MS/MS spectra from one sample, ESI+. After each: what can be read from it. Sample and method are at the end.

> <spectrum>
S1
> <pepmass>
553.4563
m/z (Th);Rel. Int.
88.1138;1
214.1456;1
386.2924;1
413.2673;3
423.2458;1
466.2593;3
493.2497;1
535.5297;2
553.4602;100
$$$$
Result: Tentative composition C35H62NaO3+. This ion alone may not settle the call. It comes off at 13.5 min.

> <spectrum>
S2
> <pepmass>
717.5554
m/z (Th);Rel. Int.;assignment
184.0733;90;C5H15NO4P+
185.0753;5;
264.2676;14;C18H34N+
265.2721;13;
507.4932;6;C37H63+
518.4894;7;
519.4952;28;C38H63+ (loss of CH15N2O7P)
536.5061;6;C34H66NO3+ (loss of C5H12NO4P)
537.5046;31;C38H65O+ (loss of CH13N2O6P)
699.5598;100;
$$$$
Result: Tentative composition C39H78N2O7P+. Estimated probability 0.72. It comes off at 5.9 min.

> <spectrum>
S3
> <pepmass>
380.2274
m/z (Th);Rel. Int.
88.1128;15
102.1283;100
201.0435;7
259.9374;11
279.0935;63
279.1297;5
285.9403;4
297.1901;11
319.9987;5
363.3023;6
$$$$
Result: Small ions: 102.1283 C6H16N+, 88.1128 C5H14N+. It comes off at 16.6 min.

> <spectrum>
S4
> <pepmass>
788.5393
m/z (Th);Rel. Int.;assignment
125.0002;5;C2H6O4P+
184.0731;100;C5H15NO4P+
185.0762;48;
186.0779;22;
786.0875;8;
$$$$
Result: Probably PS 36:2, C42H78NO10P, as [M+H]+. A better scan would help confirm this. Estimated probability 0.76. It comes off at 6.8 min.

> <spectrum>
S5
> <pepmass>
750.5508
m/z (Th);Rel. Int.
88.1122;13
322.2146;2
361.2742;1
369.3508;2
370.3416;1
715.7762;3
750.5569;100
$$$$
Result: Small ions: 88.1122 C5H14N+. Ranked ion formulas (unconfirmed): C43H76NO9+ 0.21. It comes off at 10.8 min.

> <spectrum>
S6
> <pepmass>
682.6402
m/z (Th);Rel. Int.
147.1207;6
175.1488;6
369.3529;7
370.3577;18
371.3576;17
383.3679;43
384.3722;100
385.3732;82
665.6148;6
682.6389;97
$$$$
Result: Tentative composition C46H82NO2+. The selected precursor is its M+2 isotope peak. Estimated probability 0.62. It comes off at 10.8 min.

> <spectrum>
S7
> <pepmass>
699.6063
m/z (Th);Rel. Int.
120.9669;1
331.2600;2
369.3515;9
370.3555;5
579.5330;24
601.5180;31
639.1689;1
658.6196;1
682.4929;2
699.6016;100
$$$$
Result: Reads as inorganic or metal-containing ion. Estimated probability 0.80. It comes off at 11.0 min.

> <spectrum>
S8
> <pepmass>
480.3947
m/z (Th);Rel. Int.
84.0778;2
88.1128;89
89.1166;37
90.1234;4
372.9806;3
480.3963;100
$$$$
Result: Tentative composition C29H52NO4+. The selected precursor is its M+2 isotope peak. Estimated probability 0.64. It comes off at 8.6 min.

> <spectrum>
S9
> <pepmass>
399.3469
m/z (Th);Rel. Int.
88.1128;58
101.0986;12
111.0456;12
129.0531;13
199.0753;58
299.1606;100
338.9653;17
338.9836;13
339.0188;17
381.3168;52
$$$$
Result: Tentative composition C24H47O4+. This ion alone may not settle the call. It comes off at 3.9 min.

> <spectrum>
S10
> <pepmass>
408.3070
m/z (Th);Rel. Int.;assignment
71.0875;2;
113.1334;3;
149.0232;100;C8H5O3+
167.0338;13;C8H7O4+
261.1487;3;
279.1595;9;C16H23O4+ (loss of C8H19N)
391.2847;56;C24H39O4+ (loss of NH3)
$$$$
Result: Ion C24H42NO4+, likely [M+NH4]+ of C24H38O4; structure open. Class: Benzene and substituted derivatives. Estimated probability 0.87. It comes off at 14.5 min.
Chance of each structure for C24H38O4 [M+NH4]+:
Bis(2-ethylhexyl) terephthalate, CCCCC(CC)COC(=O)c1ccc(C(=O)OCC(CC)CCCC)cc1 (0.30)
bis(2-ethylhexyl) benzene-1,3-dicarboxylate, CCCCC(CC)COC(=O)c1cccc(C(=O)OCC(CC)CCCC)c1 (0.09)
dioctyl benzene-1,4-dicarboxylate, CCCCCCCCOC(=O)c1ccc(C(=O)OCCCCCCCC)cc1 (0.06)
bis(6-methylheptyl) benzene-1,3-dicarboxylate, CC(C)CCCCCOC(=O)c1cccc(C(=O)OCCCCCC(C)C)c1 (0.04)
dioctyl benzene-1,3-dicarboxylate, CCCCCCCCOC(=O)c1cccc(C(=O)OCCCCCCCC)c1 (0.04)
other (0.47)

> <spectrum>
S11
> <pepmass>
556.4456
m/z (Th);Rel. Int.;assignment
89.0595;3;C4H9O2+
133.0875;5;
177.0971;2;
177.1173;9;
371.2187;6;
371.2298;26;C16H35O9+ (loss of C12H27N)
413.2630;5;
539.4199;5;C28H59O9+ (loss of NH3)
554.6767;3;
556.4393;100;precursor
$$$$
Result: Tentatively Octaethylene glycol monododecyl ether, CCCCCCCCCCCCOCCOCCOCCOCCOCCOCCOCCOCCO or a related isomer (C28H58O9, [M+NH4]+). Class: Organooxygen compounds. Estimated probability 0.51. It comes off at 4.9 min.
Chance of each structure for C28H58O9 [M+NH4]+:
Octaethylene glycol monododecyl ether, CCCCCCCCCCCCOCCOCCOCCOCCOCCOCCOCCOCCO (0.40)
other (0.60)

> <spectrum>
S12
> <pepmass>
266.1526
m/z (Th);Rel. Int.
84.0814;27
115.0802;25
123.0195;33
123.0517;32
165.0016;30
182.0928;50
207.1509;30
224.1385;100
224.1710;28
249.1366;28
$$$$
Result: Small ions: 84.0814 C5H10N+. Commonly read as 84.0814 (lysine or pipecolate immonium), though other structures fit. It comes off at 19.0 min.

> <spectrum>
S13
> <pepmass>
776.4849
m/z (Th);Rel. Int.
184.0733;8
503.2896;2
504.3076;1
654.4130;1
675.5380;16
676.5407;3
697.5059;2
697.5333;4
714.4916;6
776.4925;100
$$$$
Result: Tentative composition C43H71NO9P+. It comes off at 5.1 min.

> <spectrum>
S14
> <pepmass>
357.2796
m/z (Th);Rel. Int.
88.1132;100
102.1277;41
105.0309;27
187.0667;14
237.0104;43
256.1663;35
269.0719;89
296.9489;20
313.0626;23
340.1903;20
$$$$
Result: Small ions: 102.1277 C6H16N+, 88.1132 C5H14N+. It comes off at 14.7 min.

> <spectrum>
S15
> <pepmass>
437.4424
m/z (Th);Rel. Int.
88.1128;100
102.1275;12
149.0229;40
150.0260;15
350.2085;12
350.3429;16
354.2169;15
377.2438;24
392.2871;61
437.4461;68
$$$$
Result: Small ions: 102.1275 C6H16N+, 88.1128 C5H14N+. It comes off at 13.1 min.

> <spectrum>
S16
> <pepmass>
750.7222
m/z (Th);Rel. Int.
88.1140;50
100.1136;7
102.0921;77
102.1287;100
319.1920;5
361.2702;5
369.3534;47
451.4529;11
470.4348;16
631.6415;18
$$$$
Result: Small ions: 102.1287 C6H16N+, 102.0921 C5H12NO+. It comes off at 10.7 min.

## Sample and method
Organism: Homo sapiens
Run details: treatment: peak exercise; material: plasma; clinical group: scleroderma, high risk, borderline pulmonary pressures; method: reversed-phase LC-MS, positive mode, QTOF
Project: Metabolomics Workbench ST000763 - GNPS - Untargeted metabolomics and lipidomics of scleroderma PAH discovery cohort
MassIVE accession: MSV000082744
